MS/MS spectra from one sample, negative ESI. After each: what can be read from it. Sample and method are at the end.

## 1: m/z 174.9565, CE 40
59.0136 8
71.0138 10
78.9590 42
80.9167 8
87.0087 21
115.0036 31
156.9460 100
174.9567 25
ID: Likely Medronic acid, O=P(O)(O)CP(=O)(O)O (CH6O6P2, [M-H]-). Class: Organic phosphonic acids and derivatives. Estimated probability 0.70. Eluted at 483 s.
Peak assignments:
78.9590 O3P- metaphosphate
156.9460 CH3O5P2-
174.9567 CH5O6P2- (precursor)
Candidates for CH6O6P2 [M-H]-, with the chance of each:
Medronic acid, O=P(O)(O)CP(=O)(O)O, p=70%
[hydroxy(hydroxymethyl)phosphoryl]phosphonic acid, O=P(O)(O)P(=O)(O)CO, p=4%
other, p=26%

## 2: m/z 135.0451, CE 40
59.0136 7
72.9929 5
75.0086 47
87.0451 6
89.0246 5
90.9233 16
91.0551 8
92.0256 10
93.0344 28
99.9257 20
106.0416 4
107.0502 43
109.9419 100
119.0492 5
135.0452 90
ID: Likely formula C8H8O2 ([M-H]-, ion C8H7O2-). The spectrum may be mixed. Eluted at 483 s.

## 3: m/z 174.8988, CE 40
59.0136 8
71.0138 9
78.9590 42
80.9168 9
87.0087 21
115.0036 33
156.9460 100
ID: Likely inorganic or metal-containing ion. Estimated probability 0.80. The spectrum may be mixed. Eluted at 483 s.

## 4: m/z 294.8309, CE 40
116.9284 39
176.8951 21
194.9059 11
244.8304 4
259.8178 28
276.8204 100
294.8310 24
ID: Likely inorganic or metal-containing ion. Estimated probability 0.80. Eluted at 484 s.

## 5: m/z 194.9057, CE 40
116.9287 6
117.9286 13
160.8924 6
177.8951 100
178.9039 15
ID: Likely inorganic or metal-containing ion. Estimated probability 0.80. Eluted at 484 s.

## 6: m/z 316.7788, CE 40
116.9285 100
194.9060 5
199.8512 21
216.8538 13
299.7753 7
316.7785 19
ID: Likely inorganic or metal-containing ion. Estimated probability 0.80. Eluted at 484 s.

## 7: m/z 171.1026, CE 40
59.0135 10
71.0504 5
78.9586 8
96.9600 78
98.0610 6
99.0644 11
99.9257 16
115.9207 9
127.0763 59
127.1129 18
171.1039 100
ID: Tentative composition C9H15O3-. The spectrum may be mixed. Eluted at 484 s.

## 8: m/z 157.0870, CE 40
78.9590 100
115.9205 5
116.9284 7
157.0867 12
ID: Likely inorganic or metal-containing ion. Estimated probability 0.80. The spectrum may be mixed. Eluted at 484 s.

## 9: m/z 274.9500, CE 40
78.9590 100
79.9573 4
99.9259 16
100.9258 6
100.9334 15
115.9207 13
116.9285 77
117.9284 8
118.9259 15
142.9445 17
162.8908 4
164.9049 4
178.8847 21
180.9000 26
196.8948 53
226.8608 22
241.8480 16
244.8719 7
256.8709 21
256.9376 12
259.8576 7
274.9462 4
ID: Likely inorganic or metal-containing ion. Estimated probability 0.80. The spectrum may be mixed. Eluted at 484 s.

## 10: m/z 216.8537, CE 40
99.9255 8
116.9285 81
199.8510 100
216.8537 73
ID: Likely inorganic or metal-containing ion. Estimated probability 0.80. Eluted at 485 s.

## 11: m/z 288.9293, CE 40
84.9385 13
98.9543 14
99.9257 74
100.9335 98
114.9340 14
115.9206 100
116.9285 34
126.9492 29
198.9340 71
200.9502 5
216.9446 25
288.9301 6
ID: Likely inorganic or metal-containing ion. Estimated probability 0.80. Eluted at 485 s.

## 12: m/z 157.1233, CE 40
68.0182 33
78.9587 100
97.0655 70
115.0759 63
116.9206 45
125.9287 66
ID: Likely formula C9H18O2 ([M-H]-, ion C9H17O2-). Much of the strong signal is not assigned to this ion. Eluted at 485 s.

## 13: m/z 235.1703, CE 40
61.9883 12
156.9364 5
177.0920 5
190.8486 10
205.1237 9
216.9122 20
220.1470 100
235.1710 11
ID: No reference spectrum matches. Formula candidates: C15H23O2- 0.82. Under C15H23O2-: fragments: 205.1237 C13H17O2-, 177.0920 C11H13O2-. Eluted at 485 s.

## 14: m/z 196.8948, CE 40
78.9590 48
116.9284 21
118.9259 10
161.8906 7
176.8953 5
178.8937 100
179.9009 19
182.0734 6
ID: Likely inorganic or metal-containing ion. Estimated probability 0.80. The spectrum may be mixed. Eluted at 485 s.

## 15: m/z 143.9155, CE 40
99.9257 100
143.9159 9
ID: Likely inorganic or metal-containing ion. Estimated probability 0.65. Eluted at 486 s.

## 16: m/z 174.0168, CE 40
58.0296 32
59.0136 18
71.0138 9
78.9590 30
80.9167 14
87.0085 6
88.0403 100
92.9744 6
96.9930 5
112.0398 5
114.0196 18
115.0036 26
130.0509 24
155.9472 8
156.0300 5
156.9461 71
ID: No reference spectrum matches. No confident formula. Low-mass fragments fit 115.0036 C4H3O4-, 71.0138 C3H3O2-, 59.0136 C2H3O2-. The spectrum may be mixed. Eluted at 486 s.

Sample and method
Instrument: Thermo Q Exactive HF-X Orbitrap
Method: data-dependent MS/MS, negative mode
Run type: pooled QC
Sample: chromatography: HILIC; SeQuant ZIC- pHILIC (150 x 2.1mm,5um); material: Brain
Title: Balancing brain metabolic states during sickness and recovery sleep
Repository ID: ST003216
